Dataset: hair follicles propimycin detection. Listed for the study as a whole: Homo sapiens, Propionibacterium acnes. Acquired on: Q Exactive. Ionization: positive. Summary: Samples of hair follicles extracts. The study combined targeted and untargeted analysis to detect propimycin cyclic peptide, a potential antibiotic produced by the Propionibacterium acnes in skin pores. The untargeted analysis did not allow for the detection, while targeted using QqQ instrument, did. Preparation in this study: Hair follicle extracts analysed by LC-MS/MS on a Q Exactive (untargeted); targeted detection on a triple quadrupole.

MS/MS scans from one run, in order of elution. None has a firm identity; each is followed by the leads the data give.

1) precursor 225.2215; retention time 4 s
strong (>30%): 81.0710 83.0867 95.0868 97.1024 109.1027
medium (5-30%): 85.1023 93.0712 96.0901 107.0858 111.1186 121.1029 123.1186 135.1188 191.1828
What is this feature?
The ion is C15H29O+. Another ion of the same compound would help confirm this.

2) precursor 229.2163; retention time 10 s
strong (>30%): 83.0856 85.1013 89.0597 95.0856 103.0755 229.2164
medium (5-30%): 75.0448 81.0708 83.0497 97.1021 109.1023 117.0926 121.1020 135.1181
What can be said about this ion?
Ion C14H29O2+, likely [M+H]+ of C14H28O2; structure open. Estimated probability 0.97.
Assigned peaks: 229.2164: C14H29O2+ (precursor) | 103.0755: C5H11O2+ | 97.1021: C7H13+ | 95.0856: C7H11+ | 85.1013: C6H13+ | 83.0856: C6H11+ | 83.0497: C5H7O+ | 81.0708: C6H9+ | 75.0448: C3H7O2+

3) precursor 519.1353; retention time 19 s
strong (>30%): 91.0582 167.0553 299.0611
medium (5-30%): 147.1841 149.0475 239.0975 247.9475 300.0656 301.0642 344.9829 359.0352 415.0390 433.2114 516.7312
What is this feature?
Likely siloxane background ion. Estimated probability 0.95.

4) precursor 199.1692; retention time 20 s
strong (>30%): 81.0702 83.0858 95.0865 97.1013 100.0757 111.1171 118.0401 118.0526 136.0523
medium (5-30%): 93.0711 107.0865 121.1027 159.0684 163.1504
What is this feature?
Ion C12H23O2+, likely [M+H]+ of C12H22O2; structure open.

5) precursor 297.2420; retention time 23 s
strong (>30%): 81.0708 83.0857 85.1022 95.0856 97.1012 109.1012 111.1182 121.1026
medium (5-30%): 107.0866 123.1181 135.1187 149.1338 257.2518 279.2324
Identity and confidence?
The ion is C18H33O3+. A better scan would help confirm this. Estimated probability 0.90.
Assigned peaks: 279.2324: C18H31O2+ (loss of H2O) | 109.1012: C8H13+ | 97.1012: C7H13+ | 95.0856: C7H11+ | 83.0857: C6H11+ | 81.0708: C6H9+

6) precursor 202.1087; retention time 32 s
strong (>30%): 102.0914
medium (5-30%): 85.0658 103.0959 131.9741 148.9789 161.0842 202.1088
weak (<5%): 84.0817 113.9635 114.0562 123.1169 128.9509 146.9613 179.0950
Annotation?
The ion is C10H12N5+. A better scan would help confirm this.

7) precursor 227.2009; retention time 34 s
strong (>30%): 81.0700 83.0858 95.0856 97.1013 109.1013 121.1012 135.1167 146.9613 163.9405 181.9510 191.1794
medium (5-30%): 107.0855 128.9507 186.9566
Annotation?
Precursor loses 2 H2O to 191.1794. Low-mass fragments fit 109.1013 C8H13+, 97.1013 C7H13+, 95.0856 C7H11+, 83.0858 C6H11+, 81.0700 C6H9+.

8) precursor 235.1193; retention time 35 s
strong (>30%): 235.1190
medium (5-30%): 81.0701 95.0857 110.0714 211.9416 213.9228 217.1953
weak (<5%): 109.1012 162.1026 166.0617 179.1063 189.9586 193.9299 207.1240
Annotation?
[M+H]+ of C11H14N4O2; probably Cyclo(his-pro), O=C1C(Cc2cnc[nH]2)N=C(O)C2CCCN12 or a near isomer.

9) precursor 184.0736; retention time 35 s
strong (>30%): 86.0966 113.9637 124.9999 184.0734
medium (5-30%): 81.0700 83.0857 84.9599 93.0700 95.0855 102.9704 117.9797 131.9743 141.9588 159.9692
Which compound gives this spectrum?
The ion is C5H15NO4P+.

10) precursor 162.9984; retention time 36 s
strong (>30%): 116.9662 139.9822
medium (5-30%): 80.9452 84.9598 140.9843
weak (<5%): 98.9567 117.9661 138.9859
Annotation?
Likely inorganic or metal-containing ion. Estimated probability 0.80.

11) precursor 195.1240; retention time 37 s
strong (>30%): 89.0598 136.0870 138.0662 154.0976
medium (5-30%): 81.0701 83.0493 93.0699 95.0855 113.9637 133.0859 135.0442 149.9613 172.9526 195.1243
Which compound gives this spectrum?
Ion formula probably C9H15N4O+. Estimated probability 0.53.
Assigned peaks: 195.1243: C9H15N4O+ (precursor) | 154.0976: C7H12N3O+ (loss of C2H3N) | 138.0662: C6H8N3O+ (loss of C3H7N) | 136.0870: C7H10N3+ (loss of C2H5NO) | 95.0855: C7H11+ | 93.0699: C7H9+ | 83.0493: C5H7O+ | 81.0701: C6H9+

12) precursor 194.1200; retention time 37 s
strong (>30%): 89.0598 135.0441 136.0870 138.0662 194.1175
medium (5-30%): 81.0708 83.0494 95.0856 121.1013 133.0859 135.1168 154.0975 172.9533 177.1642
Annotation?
The ion is C11H16NO2+.

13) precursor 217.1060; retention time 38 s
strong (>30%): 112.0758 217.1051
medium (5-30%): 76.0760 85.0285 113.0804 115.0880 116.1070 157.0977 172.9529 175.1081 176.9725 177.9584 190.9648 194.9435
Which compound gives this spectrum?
Low-mass fragments fit 85.0285 C4H5O2+, 76.0760 C3H10NO+.

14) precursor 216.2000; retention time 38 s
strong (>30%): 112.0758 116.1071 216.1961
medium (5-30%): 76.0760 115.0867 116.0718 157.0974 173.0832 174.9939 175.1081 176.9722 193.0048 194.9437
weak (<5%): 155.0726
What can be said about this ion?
Unknown.

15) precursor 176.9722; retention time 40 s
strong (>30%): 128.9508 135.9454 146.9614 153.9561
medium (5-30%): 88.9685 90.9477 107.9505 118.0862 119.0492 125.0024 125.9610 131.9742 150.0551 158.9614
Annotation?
Likely inorganic or metal-containing ion. Estimated probability 0.80.
